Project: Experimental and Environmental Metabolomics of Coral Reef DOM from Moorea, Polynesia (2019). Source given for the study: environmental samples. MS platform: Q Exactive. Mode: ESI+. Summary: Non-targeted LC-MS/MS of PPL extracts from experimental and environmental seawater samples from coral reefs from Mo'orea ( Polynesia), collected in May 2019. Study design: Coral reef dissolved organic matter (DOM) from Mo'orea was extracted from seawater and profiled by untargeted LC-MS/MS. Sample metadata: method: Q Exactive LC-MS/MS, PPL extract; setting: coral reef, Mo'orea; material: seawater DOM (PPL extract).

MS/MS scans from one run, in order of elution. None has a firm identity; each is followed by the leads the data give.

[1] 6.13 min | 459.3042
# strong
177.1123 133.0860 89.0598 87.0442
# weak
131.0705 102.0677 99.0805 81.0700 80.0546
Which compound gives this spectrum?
By mass alone: 133.0860 C6H13O3+, 99.0805 C6H11O+, 89.0598 C4H9O2+, 87.0442 C4H7O2+. No confident formula. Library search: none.

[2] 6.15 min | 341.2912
# strong
341.2917 [precursor] 324.1517 323.1495 306.1414 279.2069 254.2114 [C15H28NO2+ (C3H9N3 lost)] 197.1649 [C11H21N2O+] 154.1591 [C10H20N+] 83.0493 [C5H7O+]
# weak
305.1385 277.1438 259.1330 231.1377 217.1229 214.1915 [C11H24N3O+] 123.0805 [C8H11O+] 109.0647 [C7H9O+] 95.0856 [C7H11+]
Best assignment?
Best ion formula, uncertain: C18H37N4O2+. This scan alone may not settle the call.

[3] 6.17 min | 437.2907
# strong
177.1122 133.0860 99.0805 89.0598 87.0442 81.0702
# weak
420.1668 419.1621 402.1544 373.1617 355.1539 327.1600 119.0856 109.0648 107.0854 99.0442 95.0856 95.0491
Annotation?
By mass alone: 133.0860 C6H13O3+, 119.0856 C9H11+, 109.0648 C7H9O+, 107.0854 C8H11+, 99.0805 C6H11O+, 99.0442 C5H7O2+, 95.0856 C7H11+, 95.0491 C6H7O+, 89.0598 C4H9O2+, 87.0442 C4H7O2+, 81.0702 C6H9+. Tentative formulas, best first: C25H41O6+ (score 0.24, explains 74%). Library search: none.

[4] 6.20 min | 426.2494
# strong
426.2528 [precursor] 409.1870 408.2325 391.1766 391.1371 373.1654 363.1814 [C20H27O6+ (C2H9NO lost)] 345.1705 [C20H25O5+ (C2H11NO2 lost)] 327.1602 [C20H23O4+ (C2H13NO3 lost)] 99.0441 [C5H7O2+] 97.0649 [C6H9O+] 96.0808 [C6H10N+]
# weak
299.1646 [C19H23O3+] 231.1390 [C15H19O2+] 143.1067 [C8H15O2+] 119.0857 [C9H11+] 114.0915 [C6H12NO+] 81.0701 [C6H9+]
Identity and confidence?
Best ion formula, uncertain: C22H36NO7+. This scan alone may not settle the call.

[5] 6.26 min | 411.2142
# strong
411.2144 [precursor] 277.1407 [C12H17N6O2+] 183.0990 [C6H11N6O+] 139.0728 135.0805 [C9H11O+]
# weak
394.1494 393.2018 376.1873 376.1410 375.1813 267.1388 259.1321 [C16H19O3+] 167.1049 [C6H11N6+] 165.0887 [C6H9N6+] 151.0732 140.0805 127.0727 107.0491 [C7H7O+]
Annotation?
Likely formula C21H26N6O3 ([M+H]+, ion C21H27N6O3+). Likely class: Benzene and substituted derivatives.
Structure candidates for C21H26N6O3 [M+H]+, most likely first: CC(C)(c1ccc(O)cc1)c1ccc(OCC(O)CNc2nc(N)nc(N)n2)cc1 (in silico) (0.21); not listed (0.79)

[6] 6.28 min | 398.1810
# strong
381.1921 381.1535 [C19H25O8+ (NH3 lost)] 363.1809 363.1429 [C19H23O7+ (H2O + NH3 lost)] 345.1703 345.1325 [C19H21O6+ (2 H2O + NH3 lost)] 335.1862 335.1488 [C18H23O6+ (CH5NO2 lost)] 327.1593 317.1750 317.1382 [C18H21O5+ (CH7NO3 lost)] 303.1592 [C18H23O4+ (CH5NO4 lost)] 303.1230 [C17H19O5+ (C2H9NO3 lost)] 299.1643 299.1279 [C18H19O4+ (CH9NO4 lost)] 289.1436 [C17H21O4+] 285.1489 [C18H21O3+] 271.1330 [C17H19O3+]
Identity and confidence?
Likely formula C19H24O8 ([M+NH4]+, ion C19H28NO8+).

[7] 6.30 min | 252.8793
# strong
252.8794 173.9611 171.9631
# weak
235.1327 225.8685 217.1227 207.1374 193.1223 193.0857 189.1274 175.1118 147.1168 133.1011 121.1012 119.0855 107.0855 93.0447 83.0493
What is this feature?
Likely inorganic or metal-containing ion. This scan alone may not settle the call.

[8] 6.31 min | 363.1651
# strong
191.0914 [C8H15O5+] 173.0811 [C8H13O4+] 155.0704 [C8H11O3+] 105.0547 [C4H9O3+] 87.0442 [C4H7O2+]
# weak
345.1706 299.1644 259.1167
Annotation?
[M+H]+ of C16H26O9; best candidate, uncertain: CC(O)CC(=O)OC(C)CC(=O)OC(C)CC(=O)OC(C)CC(=O)O. Likely class: Carboxylic acids and derivatives.
Structure candidates for C16H26O9 [M+H]+, most likely first: CC(O)CC(=O)OC(C)CC(=O)OC(C)CC(=O)OC(C)CC(=O)O (0.50); not listed (0.50)

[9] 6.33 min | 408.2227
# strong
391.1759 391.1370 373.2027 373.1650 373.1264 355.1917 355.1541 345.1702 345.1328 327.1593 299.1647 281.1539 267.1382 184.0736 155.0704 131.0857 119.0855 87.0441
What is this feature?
By mass alone: 155.0704 C8H11O3+, 131.0857 C10H11+, 119.0855 C9H11+, 87.0441 C4H7O2+. No confident formula. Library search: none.

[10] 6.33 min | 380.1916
# strong
277.1284 [C12H21O7+] 259.1177 [C12H19O6+] 191.0914 [C8H15O5+] 173.0810 [C8H13O4+] 155.0704 [C8H11O3+] 105.0547 [C4H9O3+] 87.0442 [C4H7O2+]
# weak
363.1798 345.1674 241.1065
What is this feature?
[M+NH4]+ of C16H26O9, probably CC(O)CC(=O)OC(C)CC(=O)OC(C)CC(=O)OC(C)CC(=O)O. Likely class: Carboxylic acids and derivatives.
Structure candidates for C16H26O9 [M+NH4]+, most likely first: CC(O)CC(=O)OC(C)CC(=O)OC(C)CC(=O)OC(C)CC(=O)O (0.71); not listed (0.29)

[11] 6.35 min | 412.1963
# strong
395.1695 [C20H27O8+ (NH3 lost)] 377.1982 377.1582 363.1440 [C19H23O7+ (CH7NO lost)] 359.1863 359.1488 [C20H23O6+ (2 H2O + NH3 lost)] 349.1648 [C19H25O6+ (CH5NO2 lost)] 335.1490 [C18H23O6+ (C2H7NO2 lost)] 331.1908 331.1540 [C19H23O5+ (CH7NO3 lost)] 317.1383 [C18H21O5+ (C2H9NO3 lost)] 313.1798 313.1435 [C19H21O4+ (CH9NO4 lost)] 303.1595 [C18H23O4+] 299.1278 [C18H19O4+] 285.1486 [C18H21O3+] 271.1330 [C17H19O3+] 243.1382 [C16H19O2+]
Which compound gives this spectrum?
Likely formula C20H26O8 ([M+NH4]+, ion C20H30NO8+).

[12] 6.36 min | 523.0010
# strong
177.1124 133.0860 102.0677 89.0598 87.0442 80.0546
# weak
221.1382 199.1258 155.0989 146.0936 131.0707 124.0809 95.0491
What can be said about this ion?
By mass alone: 133.0860 C6H13O3+, 89.0598 C4H9O2+, 87.0442 C4H7O2+. No confident formula. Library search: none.

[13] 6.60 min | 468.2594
# strong
283.1543 [C15H23O5+] 209.1172 [C12H17O3+] 135.0805 [C9H11O+]
# weak
433.1854 415.1703 387.1810 [C22H27O6+ (C2H11NO2 lost)] 173.0962 [C12H13O+]
Identity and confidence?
[M+NH4]+ of C24H34O8, probably CC(C)(c1ccc(OCC(O)CO)cc1)c1ccc(OCC(O)COCC(O)CO)cc1. Likely class: Benzene and substituted derivatives.
Structure candidates for C24H34O8 [M+NH4]+, most likely first: CC(C)(c1ccc(OCC(O)CO)cc1)c1ccc(OCC(O)COCC(O)CO)cc1 (0.72); not listed (0.28)

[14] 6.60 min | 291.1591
# strong
291.1592 [precursor] 273.1487 [C17H21O3+ (H2O lost)] 255.1373 [C17H19O2+ (2 H2O lost)] 245.1533 [C16H21O2+ (CH2O2 lost)] 231.1376 [C15H19O2+ (C2H4O2 lost)] 227.1430 [C16H19O+ (CH2O2 + H2O lost)] 185.1325 [C14H17+] 171.1169 [C13H15+] 159.1168 [C12H15+] 157.1012 [C12H13+] 145.1013 [C11H13+] 138.0914 122.0601 119.0855 [C9H11+] 107.0856 [C8H11+] 105.0700 [C8H9+] 101.0596 [C5H9O2+] 94.0652
What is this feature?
Ion formula C17H23O4+; adduct and structure open. May be an in-source fragment.

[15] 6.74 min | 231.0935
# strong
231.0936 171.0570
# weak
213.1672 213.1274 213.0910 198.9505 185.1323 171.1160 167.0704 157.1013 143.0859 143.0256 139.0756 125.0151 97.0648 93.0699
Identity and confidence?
Best ion formula, uncertain: C14H16OP+.

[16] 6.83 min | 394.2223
# strong
377.1977 377.1591 359.1862 [C21H27O5+ (H2O + NH3 lost)] 359.1485 341.1751 [C21H25O4+ (2 H2O + NH3 lost)] 341.1381 331.1908 [C20H27O4+ (CH5NO2 lost)] 331.1537 [C19H23O5+ (C2H9NO lost)] 313.1800 [C20H25O3+ (CH7NO3 lost)] 313.1429 [C19H21O4+ (C2H11NO2 lost)] 209.1171 [C12H17O3+] 162.0221 135.0804 [C9H11O+] 130.0499 112.0394 105.0700 [C8H9+] 88.0394 84.0445
Best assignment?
Best ion formula, uncertain: C21H32NO6+.

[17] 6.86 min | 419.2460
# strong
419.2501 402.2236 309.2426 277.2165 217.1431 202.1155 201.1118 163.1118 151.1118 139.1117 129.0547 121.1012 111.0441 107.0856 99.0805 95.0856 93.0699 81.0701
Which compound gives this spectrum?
By mass alone: 163.1118 C11H15O+, 151.1118 C10H15O+, 139.1117 C9H15O+, 129.0547 C6H9O3+, 121.1012 C9H13+, 111.0441 C6H7O2+, 107.0856 C8H11+, 99.0805 C6H11O+, 95.0856 C7H11+, 93.0699 C7H9+, 81.0701 C6H9+. Tentative formulas, best first: C23H36N2O3P+ (score 0.30, explains 81%). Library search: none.

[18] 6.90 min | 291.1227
# strong
291.1224 [precursor] 273.1843 273.1488 273.1132 [C16H17O4+ (H2O lost)] 245.1543 235.0603 [C12H11O5+ (C4H8 lost)] 231.1374 227.1431 185.1323 [C14H17+] 171.1169 [C13H15+] 159.1170 [C12H15+] 157.1013 [C12H13+] 149.0234 [C8H5O3+] 145.1013 [C11H13+] 139.1312 138.1278 135.0804 [C9H11O+] 133.1013 [C10H13+]
What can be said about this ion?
Ion formula C16H19O5+; adduct and structure open.

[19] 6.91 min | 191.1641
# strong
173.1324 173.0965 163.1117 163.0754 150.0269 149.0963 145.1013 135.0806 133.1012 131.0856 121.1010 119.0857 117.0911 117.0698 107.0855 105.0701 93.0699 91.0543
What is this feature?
Likely formula C10H22O3 ([M+H]+, ion C10H23O3+). Some main peaks are unassigned, so the spectrum may be mixed.

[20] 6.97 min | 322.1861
# strong
305.1747 305.1385 304.1588 287.1645 287.1286 203.0912 [C9H15O5+] 157.0497 [C7H9O4+]
# weak
304.2623 304.1933 286.1507 269.1538 269.1204 259.1693 259.1339 258.1553 241.1233 173.0958 [C12H13O+] 107.0859 [C8H11+]
Which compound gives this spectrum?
Best ion formula, uncertain: C14H28NO7+.

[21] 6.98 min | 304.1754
# strong
304.1763 [precursor] 286.2525 286.1485 259.1443 255.1233 [C13H19O5+ (CH7NO lost)] 251.1648 240.1611 237.1121 [C13H17O4+ (CH9NO2 lost)] 223.1692 209.1168 [C12H17O3+ (C2H9NO3 lost)] 191.1067 [C12H15O2+] 191.0816 177.0913 [C11H13O2+] 123.1168 [C9H15+] 121.1014 [C9H13+] 107.0858 [C8H11+] 95.0856 [C7H11+] 81.0700 [C6H9+]
What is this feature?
Likely formula C14H22O6 ([M+NH4]+, ion C14H26NO6+).

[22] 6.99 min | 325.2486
# strong
308.1577 307.1537 290.2116 [C18H28NO2+ (H2O + NH3 lost)] 273.1850 272.2011 [C18H26NO+ (2 H2O + NH3 lost)] 262.1520 261.1487 255.1746 175.1120 [C12H15O+] 161.0962 [C11H13O+] 159.1169 [C12H15+] 147.1169 [C11H15+] 145.1013 [C11H13+] 133.1012 [C10H13+] 121.1012 [C9H13+] 119.0856 [C9H11+] 95.0855 [C7H11+] 81.0701 [C6H9+]
Annotation?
Likely formula C18H32N2O3 ([M+H]+, ion C18H33N2O3+). This scan alone may not settle the call.

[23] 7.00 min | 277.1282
# strong
260.1211 157.0496 [C7H9O4+] 156.0738 155.0704 [C8H11O3+] 133.0495 [C5H9O4+] 129.0182 [C5H5O4+]
# weak
174.0843 115.0389 [C5H7O3+] 105.0183 [C3H5O4+] 87.0441 [C4H7O2+]
Which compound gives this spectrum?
[M+H]+ of C12H20O7; best candidate, uncertain: Triethyl citrate, CCOC(=O)CC(O)(CC(=O)OCC)C(=O)OCC. This ion alone may not settle the call.

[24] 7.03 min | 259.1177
# strong
191.1065 155.0704 [C8H11O3+] 145.1013 [C11H13+] 87.0442 [C4H7O2+]
# weak
241.1225 213.1284 199.1122 173.0813 [C8H13O4+ (C4H6O2 lost)] 171.1167 163.1118 [C11H15O+ (CH4O5 lost)] 157.1010 149.0961 [C10H13O+] 143.0854 [C11H11+] 121.1012 [C9H13+] 119.0856 [C9H11+] 107.0856 [C8H11+] 93.0700 [C7H9+] 81.0700 [C6H9+]
Identity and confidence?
Likely formula C12H18O6 ([M+H]+, ion C12H19O6+). This scan alone may not settle the call.

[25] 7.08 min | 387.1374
# strong
326.0847 [C18H16NO3S+ (C2H7NO lost)] 298.0898 [C17H16NO2S+ (C3H7NO2 lost)] 217.0974 [C12H13N2O2+] 205.0319 [C11H9O2S+] 176.0529 [C10H10NS+] 148.0757 [C9H10NO+] 122.0600 [C7H8NO+] 105.0335 [C7H5O+]
# weak
280.0792 [C17H14NOS+] 174.0551 [C10H8NO2+] 146.0601 [C9H8NO+]
What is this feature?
Likely formula C20H22N2O4S ([M+H]+, ion C20H23N2O4S+).
